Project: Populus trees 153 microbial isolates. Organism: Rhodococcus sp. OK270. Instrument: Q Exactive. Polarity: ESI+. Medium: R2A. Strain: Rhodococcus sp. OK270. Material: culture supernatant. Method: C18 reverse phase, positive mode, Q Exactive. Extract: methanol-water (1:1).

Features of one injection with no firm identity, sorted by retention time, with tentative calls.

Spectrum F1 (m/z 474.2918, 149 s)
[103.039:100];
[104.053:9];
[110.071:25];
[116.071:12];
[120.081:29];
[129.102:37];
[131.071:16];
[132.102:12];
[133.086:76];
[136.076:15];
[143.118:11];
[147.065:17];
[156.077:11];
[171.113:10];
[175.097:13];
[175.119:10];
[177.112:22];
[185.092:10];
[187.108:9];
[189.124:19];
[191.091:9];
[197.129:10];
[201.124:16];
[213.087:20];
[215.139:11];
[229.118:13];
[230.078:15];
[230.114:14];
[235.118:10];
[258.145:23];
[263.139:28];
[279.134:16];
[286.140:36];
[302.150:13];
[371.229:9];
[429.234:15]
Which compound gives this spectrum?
C21H40N5O7+; most likely C21H39N5O7 as [M+H]+. No structure assigned. A better scan would help confirm this.
Assigned peaks: 429.234 C19H33N4O7+ loss of C2H7N; 371.229 C17H31N4O5+; 286.140 C12H20N3O5+; 258.145 C11H20N3O4+; 230.114 C9H16N3O4+; 230.078 C8H12N3O5+; 229.118 C10H17N2O4+; 215.139 C10H19N2O3+; 213.087 C9H13N2O4+; 201.124 C9H17N2O3+; 197.129 C10H17N2O2+; 191.091 C8H15O5+; 189.124 C8H17N2O3+; 187.108 C8H15N2O3+; 185.092 C8H13N2O3+; 177.112 C8H17O4+; 175.119 C6H15N4O2+; 175.097 C8H15O4+; 171.113 C8H15N2O2+; 156.077 C6H10N3O2+; 147.065 C6H11O4+; 143.118 C7H15N2O+; 133.086 C6H13O3+; 132.102 C6H14NO2+; 131.071 C6H11O3+; 116.071 C5H10NO2+; 110.071 C5H8N3+; 103.039 C4H7O3+

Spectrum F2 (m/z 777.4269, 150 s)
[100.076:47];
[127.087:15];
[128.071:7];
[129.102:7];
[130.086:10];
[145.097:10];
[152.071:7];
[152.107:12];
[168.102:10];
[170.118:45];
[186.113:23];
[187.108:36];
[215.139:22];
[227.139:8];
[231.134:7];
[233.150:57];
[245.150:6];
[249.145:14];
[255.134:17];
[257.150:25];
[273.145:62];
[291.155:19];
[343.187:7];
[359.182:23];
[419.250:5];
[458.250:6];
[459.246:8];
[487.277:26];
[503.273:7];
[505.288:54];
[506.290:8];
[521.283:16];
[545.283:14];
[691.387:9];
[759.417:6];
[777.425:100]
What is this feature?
Precursor loses H2O to 759.417. Fragments with one fitting formula: 170.118 C9H16NO2+, 152.107 C9H14NO+, 152.071 C8H10NO2+, 145.097 C6H13N2O2+, 130.086 C6H12NO2+, 128.071 C6H10NO2+, 127.087 C6H11N2O+, 100.076 C5H10NO+.

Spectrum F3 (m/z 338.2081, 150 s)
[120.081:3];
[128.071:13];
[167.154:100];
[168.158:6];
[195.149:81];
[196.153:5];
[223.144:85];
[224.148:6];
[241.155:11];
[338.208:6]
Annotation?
C17H28N3O4+; most likely C17H27N3O4 as [M+H]+. No structure assigned. Class: Carboxylic acids and derivatives.
Assigned peaks: 338.208 precursor; 241.155 C12H21N2O3+ loss of C5H7NO; 223.144 C12H19N2O2+; 195.149 C11H19N2O+; 167.154 C10H19N2+; 128.071 C6H10NO2+

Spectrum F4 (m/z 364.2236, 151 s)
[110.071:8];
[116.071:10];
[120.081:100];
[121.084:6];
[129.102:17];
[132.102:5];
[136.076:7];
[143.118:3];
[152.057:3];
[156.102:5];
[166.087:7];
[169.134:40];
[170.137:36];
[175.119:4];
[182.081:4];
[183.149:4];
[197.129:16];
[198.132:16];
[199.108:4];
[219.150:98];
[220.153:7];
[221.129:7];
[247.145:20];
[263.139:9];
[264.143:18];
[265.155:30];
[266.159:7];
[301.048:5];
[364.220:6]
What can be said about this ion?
C19H30N3O4+; most likely C19H29N3O4 as [M+H]+. No structure assigned.
Chance of each structure for C19H29N3O4 [M+H]+: Val-Phe-Val, CC(C)C(N)C(=O)NC(Cc1ccccc1)C(=O)NC(C(=O)O)C(C)C, p=20%; Phe-Val-Val, CC(C)C(NC(=O)C(NC(=O)C(N)Cc1ccccc1)C(C)C)C(=O)O, p=20%; CCCC(N)C(=O)NC(Cc1ccccc1)C(=O)NC(C(=O)O)C(C)C (in silico), p=3%; something else, p=57%
Assigned peaks: 364.220 precursor; 265.155 C14H21N2O3+ loss of C5H9NO; 263.139 C14H19N2O3+; 247.145 C14H19N2O2+; 221.129 C12H17N2O2+; 219.150 C13H19N2O+; 199.108 C9H15N2O3+; 197.129 C10H17N2O2+; 183.149 C10H19N2O+; 182.081 C9H12NO3+; 169.134 C9H17N2O+; 166.087 C9H12NO2+; 156.102 C8H14NO2+; 132.102 C6H14NO2+; 116.071 C5H10NO2+; 110.071 C5H8N3+

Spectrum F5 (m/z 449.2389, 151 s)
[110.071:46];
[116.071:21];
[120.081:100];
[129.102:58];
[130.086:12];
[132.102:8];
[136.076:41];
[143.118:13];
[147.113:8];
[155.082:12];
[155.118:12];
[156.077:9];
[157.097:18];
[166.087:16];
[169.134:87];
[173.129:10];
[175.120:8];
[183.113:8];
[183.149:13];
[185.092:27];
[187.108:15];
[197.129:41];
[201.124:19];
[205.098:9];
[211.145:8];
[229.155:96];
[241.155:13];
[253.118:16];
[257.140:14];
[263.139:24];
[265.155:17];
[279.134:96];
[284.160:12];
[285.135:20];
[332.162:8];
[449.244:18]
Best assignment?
Best ion formula, uncertain: C22H33N4O6+.
Assigned peaks: 449.244 precursor; 332.162 C17H22N3O4+; 285.135 C15H17N4O2+; 284.160 C13H22N3O4+; 279.134 C14H19N2O4+; 265.155 C14H21N2O3+; 263.139 C14H19N2O3+; 253.118 C12H17N2O4+; 241.155 C12H21N2O3+; 229.155 C11H21N2O3+; 211.145 C11H19N2O2+; 205.098 C11H13N2O2+; 201.124 C9H17N2O3+; 197.129 C10H17N2O2+; 187.108 C8H15N2O3+; 185.092 C8H13N2O3+; 183.149 C10H19N2O+; 183.113 C9H15N2O2+; 175.120 C6H15N4O2+; 173.129 C8H17N2O2+; 169.134 C9H17N2O+; 166.087 C9H12NO2+; 157.097 C7H13N2O2+; 156.077 C6H10N3O2+; 155.118 C8H15N2O+; 155.082 C7H11N2O2+; 147.113 C6H15N2O2+; 143.118 C7H15N2O+; 132.102 C6H14NO2+; 130.086 C6H12NO2+; 116.071 C5H10NO2+; 110.071 C5H8N3+

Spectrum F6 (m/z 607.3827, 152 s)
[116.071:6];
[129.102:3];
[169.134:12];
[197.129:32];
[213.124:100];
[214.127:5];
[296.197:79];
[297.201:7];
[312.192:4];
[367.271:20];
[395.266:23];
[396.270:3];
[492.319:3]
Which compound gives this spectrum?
[M+H]+ of C30H50N6O7; a weak lead is CC(C)C(NC(=O)C1CCCN1)C(=O)NC(C(=O)NC(C(=O)N1CCCC1C(=O)N1CCCC1C(=O)O)C(C)C)C(C)C or something close to it. Class: Polypeptides.
Chance of each structure for C30H50N6O7 [M+H]+: CC(C)C(NC(=O)C1CCCN1)C(=O)NC(C(=O)NC(C(=O)N1CCCC1C(=O)N1CCCC1C(=O)O)C(C)C)C(C)C, p=65%; CC(C)C(N)C(=O)N1CCCC1C(=O)NC(C(=O)NC(C(=O)N1CCCC1C(=O)N1CCCC1C(=O)O)C(C)C)C(C)C (in silico), p=4%; something else, p=31%
Assigned peaks: 395.266 C20H35N4O4+; 367.271 C19H35N4O3+; 312.192 C15H26N3O4+; 296.197 C15H26N3O3+; 213.124 C10H17N2O3+; 197.129 C10H17N2O2+; 169.134 C9H17N2O+; 116.071 C5H10NO2+

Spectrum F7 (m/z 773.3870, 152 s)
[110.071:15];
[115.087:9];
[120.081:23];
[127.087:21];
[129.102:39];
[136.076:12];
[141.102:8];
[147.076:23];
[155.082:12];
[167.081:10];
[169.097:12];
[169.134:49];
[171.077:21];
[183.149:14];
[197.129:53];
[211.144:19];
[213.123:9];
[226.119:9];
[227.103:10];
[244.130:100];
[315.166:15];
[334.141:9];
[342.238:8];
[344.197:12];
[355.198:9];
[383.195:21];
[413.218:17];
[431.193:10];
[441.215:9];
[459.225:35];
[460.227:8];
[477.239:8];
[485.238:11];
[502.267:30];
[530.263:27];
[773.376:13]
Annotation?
Fragments with one fitting formula: 171.077 C7H11N2O3+, 169.134 C9H17N2O+, 169.097 C8H13N2O2+, 155.082 C7H11N2O2+, 147.076 C5H11N2O3+, 141.102 C7H13N2O+, 127.087 C6H11N2O+, 115.087 C5H11N2O+, 110.071 C5H8N3+.

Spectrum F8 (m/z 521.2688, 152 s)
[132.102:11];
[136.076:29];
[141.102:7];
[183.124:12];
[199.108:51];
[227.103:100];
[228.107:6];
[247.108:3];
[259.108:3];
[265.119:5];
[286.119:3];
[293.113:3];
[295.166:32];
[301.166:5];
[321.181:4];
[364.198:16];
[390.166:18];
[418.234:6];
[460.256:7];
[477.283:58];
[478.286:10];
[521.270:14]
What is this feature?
Best ion formula, uncertain: C23H41N2O11+. A better scan would help confirm this.
Assigned peaks: 521.270 precursor; 477.283 C22H41N2O9+ loss of CO2; 460.256 C22H38NO9+ loss of CH3NO2; 390.166 C21H26O7+•; 364.198 C16H30NO8+; 295.166 C15H23N2O4+; 265.119 C13H17N2O4+; 227.103 C10H15N2O4+; 199.108 C9H15N2O3+; 141.102 C7H13N2O+; 132.102 C6H14NO2+

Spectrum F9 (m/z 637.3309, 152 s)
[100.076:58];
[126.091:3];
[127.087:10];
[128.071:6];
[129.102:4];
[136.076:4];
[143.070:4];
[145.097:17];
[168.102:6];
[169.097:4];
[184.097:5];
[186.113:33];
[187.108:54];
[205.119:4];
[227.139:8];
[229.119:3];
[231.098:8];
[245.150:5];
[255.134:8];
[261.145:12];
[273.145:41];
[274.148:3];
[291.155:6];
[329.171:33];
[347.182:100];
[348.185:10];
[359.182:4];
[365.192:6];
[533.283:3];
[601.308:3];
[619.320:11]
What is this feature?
Precursor loses H2O to 619.320. Fragments with one fitting formula: 145.097 C6H13N2O2+, 128.071 C6H10NO2+, 127.087 C6H11N2O+, 100.076 C5H10NO+.

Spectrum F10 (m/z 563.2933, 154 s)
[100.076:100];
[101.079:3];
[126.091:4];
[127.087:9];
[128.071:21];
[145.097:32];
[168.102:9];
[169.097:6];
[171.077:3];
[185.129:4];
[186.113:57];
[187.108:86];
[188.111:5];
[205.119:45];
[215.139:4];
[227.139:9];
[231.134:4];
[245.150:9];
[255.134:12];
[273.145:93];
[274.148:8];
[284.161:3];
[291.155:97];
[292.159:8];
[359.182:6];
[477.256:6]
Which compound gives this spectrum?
Fragments with one fitting formula: 169.097 C8H13N2O2+, 145.097 C6H13N2O2+, 128.071 C6H10NO2+, 127.087 C6H11N2O+, 100.076 C5H10NO+. Formula candidates: C24H43N4O11+ (92% of fragment height).

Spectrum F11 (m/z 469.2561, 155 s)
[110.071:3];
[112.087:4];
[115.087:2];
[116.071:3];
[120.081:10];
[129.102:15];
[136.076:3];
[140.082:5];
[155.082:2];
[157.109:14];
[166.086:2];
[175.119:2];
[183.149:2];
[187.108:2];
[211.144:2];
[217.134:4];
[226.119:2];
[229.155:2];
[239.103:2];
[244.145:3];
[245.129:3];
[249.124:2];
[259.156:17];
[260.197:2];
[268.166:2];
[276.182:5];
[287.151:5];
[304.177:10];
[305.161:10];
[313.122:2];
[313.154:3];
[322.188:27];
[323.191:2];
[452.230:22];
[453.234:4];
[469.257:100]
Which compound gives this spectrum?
[M+H]+ of C24H32N6O4; a weak lead is Arg-Phe-Phe, NC(N)=NCCCC(N)C(=O)NC(Cc1ccccc1)C(=O)NC(Cc1ccccc1)C(=O)O or something close to it. Class: Polypeptides.
Chance of each structure for C24H32N6O4 [M+H]+: Arg-Phe-Phe, NC(N)=NCCCC(N)C(=O)NC(Cc1ccccc1)C(=O)NC(Cc1ccccc1)C(=O)O, p=39%; Phe-Arg-Phe, NC(N)=NCCCC(NC(=O)C(N)Cc1ccccc1)C(=O)NC(Cc1ccccc1)C(=O)O, p=5%; something else, p=56%
Assigned peaks: 469.257 precursor; 452.230 C24H30N5O4+ loss of NH3; 322.188 C15H24N5O3+; 313.154 C18H21N2O3+; 305.161 C15H21N4O3+; 304.177 C15H22N5O2+; 287.151 C15H19N4O2+; 276.182 C14H22N5O+; 268.166 C13H22N3O3+; 260.197 C12H26N3O3+; 259.156 C14H19N4O+; 249.124 C13H17N2O3+; 245.129 C14H17N2O2+; 244.145 C14H18N3O+; 239.103 C11H15N2O4+; 229.155 C11H21N2O3+; 226.119 C10H16N3O3+; 217.134 C13H17N2O+; 211.144 C11H19N2O2+; 187.108 C8H15N2O3+; 183.149 C10H19N2O+; 175.119 C6H15N4O2+; 166.086 C9H12NO2+; 157.109 C6H13N4O+; 155.082 C7H11N2O2+; 140.082 C6H10N3O+; 116.071 C5H10NO2+; 115.087 C5H11N2O+; 112.087 C5H10N3+; 110.071 C5H8N3+

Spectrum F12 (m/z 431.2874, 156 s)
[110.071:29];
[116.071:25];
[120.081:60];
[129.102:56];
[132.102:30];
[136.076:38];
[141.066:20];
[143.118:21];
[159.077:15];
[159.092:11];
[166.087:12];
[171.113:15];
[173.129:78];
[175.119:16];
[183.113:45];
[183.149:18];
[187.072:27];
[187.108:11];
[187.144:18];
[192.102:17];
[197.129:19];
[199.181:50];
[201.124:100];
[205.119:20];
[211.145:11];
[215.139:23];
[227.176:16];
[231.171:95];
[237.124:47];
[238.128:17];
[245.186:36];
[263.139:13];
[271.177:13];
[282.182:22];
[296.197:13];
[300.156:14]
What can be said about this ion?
Best ion formula, uncertain: C20H39N4O6+. This ion alone may not settle the call.
Assigned peaks: 300.156 C13H22N3O5+; 296.197 C15H26N3O3+; 282.182 C14H24N3O3+; 271.177 C12H23N4O3+; 245.186 C12H25N2O3+; 237.124 C12H17N2O3+; 231.171 C11H23N2O3+; 227.176 C12H23N2O2+; 215.139 C10H19N2O3+; 211.145 C11H19N2O2+; 205.119 C8H17N2O4+; 201.124 C9H17N2O3+; 199.181 C11H23N2O+; 197.129 C10H17N2O2+; 192.102 C11H14NO2+; 187.144 C9H19N2O2+; 187.108 C8H15N2O3+; 187.072 C7H11N2O4+; 183.149 C10H19N2O+; 183.113 C9H15N2O2+; 175.119 C6H15N4O2+; 173.129 C8H17N2O2+; 171.113 C8H15N2O2+; 166.087 C9H12NO2+; 159.092 C10H11N2+; 159.077 C6H11N2O3+; 143.118 C7H15N2O+; 141.066 C6H9N2O2+; 132.102 C6H14NO2+; 116.071 C5H10NO2+; 110.071 C5H8N3+

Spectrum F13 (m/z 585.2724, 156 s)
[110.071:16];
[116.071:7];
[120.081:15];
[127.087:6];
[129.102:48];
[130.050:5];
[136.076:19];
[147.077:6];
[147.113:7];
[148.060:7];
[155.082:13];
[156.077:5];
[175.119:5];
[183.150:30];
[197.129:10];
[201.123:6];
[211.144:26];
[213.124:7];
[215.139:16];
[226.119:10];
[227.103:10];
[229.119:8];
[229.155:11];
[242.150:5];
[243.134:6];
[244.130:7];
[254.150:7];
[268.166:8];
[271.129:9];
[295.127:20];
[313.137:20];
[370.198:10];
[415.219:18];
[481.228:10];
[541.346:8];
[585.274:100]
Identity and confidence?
Fragments with one fitting formula: 156.077 C6H10N3O2+, 155.082 C7H11N2O2+, 147.113 C6H15N2O2+, 147.077 C5H11N2O3+, 130.050 C5H8NO3+, 127.087 C6H11N2O+, 116.071 C5H10NO2+, 110.071 C5H8N3+. Formula candidates: C21H41N6O13+ (96% of fragment height).

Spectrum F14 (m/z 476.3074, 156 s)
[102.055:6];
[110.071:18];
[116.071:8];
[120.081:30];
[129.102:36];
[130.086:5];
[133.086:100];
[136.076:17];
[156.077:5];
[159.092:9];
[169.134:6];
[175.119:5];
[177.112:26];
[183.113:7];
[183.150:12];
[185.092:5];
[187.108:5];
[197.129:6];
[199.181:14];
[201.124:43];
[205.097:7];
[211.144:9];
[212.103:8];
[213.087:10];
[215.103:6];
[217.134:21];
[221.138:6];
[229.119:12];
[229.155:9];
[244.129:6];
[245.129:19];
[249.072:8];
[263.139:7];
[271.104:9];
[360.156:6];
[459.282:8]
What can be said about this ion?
Composition C20H46NO11+; not identified further.

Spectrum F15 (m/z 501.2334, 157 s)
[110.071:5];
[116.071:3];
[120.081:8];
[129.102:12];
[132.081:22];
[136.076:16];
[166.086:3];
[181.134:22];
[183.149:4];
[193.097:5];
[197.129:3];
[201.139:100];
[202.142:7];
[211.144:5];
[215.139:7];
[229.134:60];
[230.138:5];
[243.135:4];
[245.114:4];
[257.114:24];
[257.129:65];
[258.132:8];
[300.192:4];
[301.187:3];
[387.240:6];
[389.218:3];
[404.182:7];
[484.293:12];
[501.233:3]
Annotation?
Best ion formula, uncertain: C25H33N4O7+.
Assigned peaks: 501.233 precursor; 404.182 C20H26N3O6+ loss of C5H7NO; 387.240 C21H31N4O3+; 257.129 C15H17N2O2+; 257.114 C11H17N2O5+; 243.135 C11H19N2O4+; 229.134 C14H17N2O+; 215.139 C10H19N2O3+; 211.144 C11H19N2O2+; 201.139 C13H17N2+; 193.097 C10H13N2O2+; 183.149 C10H19N2O+; 181.134 C10H17N2O+; 132.081 C9H10N+; 110.071 C5H8N3+

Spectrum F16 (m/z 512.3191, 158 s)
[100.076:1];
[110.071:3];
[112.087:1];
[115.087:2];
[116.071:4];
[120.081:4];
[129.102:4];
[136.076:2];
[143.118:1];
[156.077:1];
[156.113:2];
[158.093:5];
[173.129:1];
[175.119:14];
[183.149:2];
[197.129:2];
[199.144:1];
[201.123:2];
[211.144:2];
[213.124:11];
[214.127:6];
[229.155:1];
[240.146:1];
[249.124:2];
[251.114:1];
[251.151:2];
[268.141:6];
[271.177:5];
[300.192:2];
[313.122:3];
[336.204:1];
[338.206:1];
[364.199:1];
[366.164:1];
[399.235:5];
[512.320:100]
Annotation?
C23H42N7O6+; most likely C23H41N7O6 as [M+H]+. No structure assigned.
Assigned peaks: 512.320 precursor; 399.235 C17H31N6O5+; 364.199 C17H26N5O4+; 336.204 C16H26N5O3+; 300.192 C14H26N3O4+; 271.177 C12H23N4O3+; 268.141 C11H18N5O3+; 251.151 C12H19N4O2+; 251.114 C11H15N4O3+; 249.124 C13H17N2O3+; 240.146 C10H18N5O2+; 229.155 C11H21N2O3+; 213.124 C10H17N2O3+; 211.144 C11H19N2O2+; 201.123 C9H17N2O3+; 199.144 C10H19N2O2+; 197.129 C10H17N2O2+; 183.149 C10H19N2O+; 175.119 C6H15N4O2+; 173.129 C8H17N2O2+; 158.093 C6H12N3O2+; 156.113 C7H14N3O+; 156.077 C6H10N3O2+; 143.118 C7H15N2O+; 116.071 C5H10NO2+; 115.087 C5H11N2O+; 112.087 C5H10N3+; 110.071 C5H8N3+; 100.076 C5H10NO+
